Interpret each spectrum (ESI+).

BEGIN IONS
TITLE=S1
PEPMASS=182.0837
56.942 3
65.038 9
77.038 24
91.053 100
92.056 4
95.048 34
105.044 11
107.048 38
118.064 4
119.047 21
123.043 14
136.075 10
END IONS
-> [M+H]+ of C9H11NO3; best candidate, uncertain: Tyrosine, NC(Cc1ccc(O)cc1)C(=O)O. Class: Carboxylic acids and derivatives. Confidence 0.63. RT = 31 s.
Fragment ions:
  m/z 136.075 C8H10NO+ loss of CH2O2
  m/z 123.043 C7H7O2+ loss of C2H5NO
  m/z 118.064 C8H8N+ loss of CH2O2 + H2O
  m/z 107.048 C7H7O+ loss of C2H5NO2
  m/z 95.048 C6H7O+ loss of C3H5NO2
  m/z 91.053 C7H7+ loss of C2H5NO3
  m/z 77.038 C6H5+
  m/z 65.038 C5H5+
Ranked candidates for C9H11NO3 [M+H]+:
  0.63 Tyrosine, NC(Cc1ccc(O)cc1)C(=O)O
  0.37 something else

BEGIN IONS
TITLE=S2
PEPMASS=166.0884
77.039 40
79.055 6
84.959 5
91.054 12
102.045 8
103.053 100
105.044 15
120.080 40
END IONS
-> [M+H]+ of C9H11NO2; best candidate, uncertain: Phenylalanine, NC(Cc1ccccc1)C(=O)O. Confidence 0.66. RT = 57 s.
Fragment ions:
  m/z 120.080 C8H10N+ loss of CH2O2
  m/z 103.053 C8H7+ loss of CH5NO2
  m/z 91.054 C7H7+ loss of C2H5NO2
  m/z 79.055 C6H7+ loss of C3H5NO2
  m/z 77.039 C6H5+ loss of C3H7NO2
Ranked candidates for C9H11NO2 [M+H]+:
  0.66 Phenylalanine, NC(Cc1ccccc1)C(=O)O
  0.34 something else

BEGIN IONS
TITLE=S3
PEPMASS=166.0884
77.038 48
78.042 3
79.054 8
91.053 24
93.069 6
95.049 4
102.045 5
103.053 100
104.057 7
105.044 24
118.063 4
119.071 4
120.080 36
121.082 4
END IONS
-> [M+H]+ of C9H11NO2; best candidate, uncertain: Phenylalanine, NC(Cc1ccccc1)C(=O)O. Confidence 0.67. RT = 59 s.
Fragment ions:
  m/z 120.080 C8H10N+ loss of CH2O2
  m/z 103.053 C8H7+ loss of CH5NO2
  m/z 95.049 C6H7O+ loss of C3H5NO
  m/z 93.069 C7H9+ loss of C2H3NO2
  m/z 91.053 C7H7+ loss of C2H5NO2
  m/z 79.054 C6H7+ loss of C3H5NO2
  m/z 77.038 C6H5+ loss of C3H7NO2
Ranked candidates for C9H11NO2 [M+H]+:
  0.67 Phenylalanine, NC(Cc1ccccc1)C(=O)O
  0.33 something else

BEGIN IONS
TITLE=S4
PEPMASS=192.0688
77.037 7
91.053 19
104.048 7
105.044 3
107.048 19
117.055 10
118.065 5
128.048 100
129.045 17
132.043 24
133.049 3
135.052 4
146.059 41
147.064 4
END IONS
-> Likely calcium adduct ion: CaC7H12N4+. Confidence 0.59. RT = 198 s

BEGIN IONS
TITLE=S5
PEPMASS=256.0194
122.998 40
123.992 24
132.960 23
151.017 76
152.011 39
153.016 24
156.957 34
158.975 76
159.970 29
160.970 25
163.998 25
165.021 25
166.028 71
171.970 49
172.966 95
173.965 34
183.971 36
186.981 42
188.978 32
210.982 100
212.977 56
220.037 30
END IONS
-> Reads as inorganic or metal-containing ion. Confidence 0.80. RT = 210 s

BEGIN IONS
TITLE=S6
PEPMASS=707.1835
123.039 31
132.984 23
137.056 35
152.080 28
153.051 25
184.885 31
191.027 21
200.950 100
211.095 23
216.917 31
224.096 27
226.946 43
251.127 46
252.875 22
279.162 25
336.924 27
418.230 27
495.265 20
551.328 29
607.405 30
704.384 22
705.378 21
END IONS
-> Best ion formula, uncertain: C30H36NaO18+. This ion alone may not settle the call. Confidence 0.89. RT = 602 s.
Fragment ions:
  m/z 279.162 C16H23O4+
  m/z 200.950 C2HO11+
  m/z 153.051 C6H10NaO3+
  m/z 137.056 C6H10NaO2+

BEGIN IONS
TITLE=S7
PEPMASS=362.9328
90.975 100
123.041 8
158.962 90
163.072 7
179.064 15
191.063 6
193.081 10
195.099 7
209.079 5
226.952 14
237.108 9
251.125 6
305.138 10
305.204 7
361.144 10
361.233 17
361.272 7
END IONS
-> Reads as inorganic or metal-containing ion. A better scan would help confirm this. Confidence 0.70. RT = 638 s

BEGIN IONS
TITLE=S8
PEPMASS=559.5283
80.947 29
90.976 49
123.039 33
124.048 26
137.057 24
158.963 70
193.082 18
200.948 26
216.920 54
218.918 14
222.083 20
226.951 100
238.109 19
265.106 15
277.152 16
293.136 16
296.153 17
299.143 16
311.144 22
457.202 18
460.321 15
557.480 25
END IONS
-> Reads as inorganic or metal-containing ion. A better scan would help confirm this. Confidence 0.73. RT = 651 s

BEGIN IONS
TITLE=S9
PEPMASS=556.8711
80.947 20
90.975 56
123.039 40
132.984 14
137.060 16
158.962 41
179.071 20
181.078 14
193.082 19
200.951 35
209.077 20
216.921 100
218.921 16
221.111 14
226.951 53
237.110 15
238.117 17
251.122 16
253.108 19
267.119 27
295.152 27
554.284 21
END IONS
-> Reads as inorganic or metal-containing ion. A better scan would help confirm this. Confidence 0.62. RT = 655 s

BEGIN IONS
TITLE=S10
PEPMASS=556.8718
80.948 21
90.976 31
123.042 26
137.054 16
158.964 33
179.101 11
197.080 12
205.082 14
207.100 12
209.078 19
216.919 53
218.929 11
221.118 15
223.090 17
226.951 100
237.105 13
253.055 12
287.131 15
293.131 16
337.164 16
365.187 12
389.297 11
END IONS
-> Reads as inorganic or metal-containing ion. A better scan would help confirm this. Confidence 0.78. RT = 658 s

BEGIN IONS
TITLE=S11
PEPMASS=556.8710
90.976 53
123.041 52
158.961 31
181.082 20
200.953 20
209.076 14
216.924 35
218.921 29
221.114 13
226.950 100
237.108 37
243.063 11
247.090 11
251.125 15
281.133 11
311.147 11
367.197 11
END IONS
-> Reads as inorganic or metal-containing ion. Confidence 0.80. RT = 659 s

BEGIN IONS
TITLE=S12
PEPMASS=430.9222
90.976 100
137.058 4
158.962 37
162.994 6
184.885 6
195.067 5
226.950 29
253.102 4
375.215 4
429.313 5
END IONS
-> Reads as inorganic or metal-containing ion. Confidence 0.80. RT = 660 s

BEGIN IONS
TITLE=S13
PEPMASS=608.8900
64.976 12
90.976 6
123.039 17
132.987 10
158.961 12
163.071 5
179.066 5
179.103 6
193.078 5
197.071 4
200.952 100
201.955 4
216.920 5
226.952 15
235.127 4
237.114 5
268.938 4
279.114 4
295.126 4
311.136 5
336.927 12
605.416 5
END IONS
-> Reads as inorganic or metal-containing ion. A better scan would help confirm this. Confidence 0.78. RT = 665 s

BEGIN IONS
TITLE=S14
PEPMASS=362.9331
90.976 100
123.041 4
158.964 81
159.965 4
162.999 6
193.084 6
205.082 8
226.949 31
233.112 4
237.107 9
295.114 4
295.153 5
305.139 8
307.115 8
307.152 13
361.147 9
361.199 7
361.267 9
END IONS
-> Reads as inorganic or metal-containing ion. Confidence 0.80. RT = 669 s

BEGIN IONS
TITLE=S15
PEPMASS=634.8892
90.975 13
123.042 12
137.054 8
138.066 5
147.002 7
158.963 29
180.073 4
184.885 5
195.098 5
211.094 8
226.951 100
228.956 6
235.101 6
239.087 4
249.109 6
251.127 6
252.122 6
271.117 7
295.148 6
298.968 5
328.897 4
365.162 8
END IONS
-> Reads as inorganic or metal-containing ion. Confidence 0.80. RT = 670 s

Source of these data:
Source: Homo sapiens
MS platform: maXis
Clinical group: healthy
Material: feces
Title: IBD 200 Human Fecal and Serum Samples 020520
Tags: human, fecal, IBD
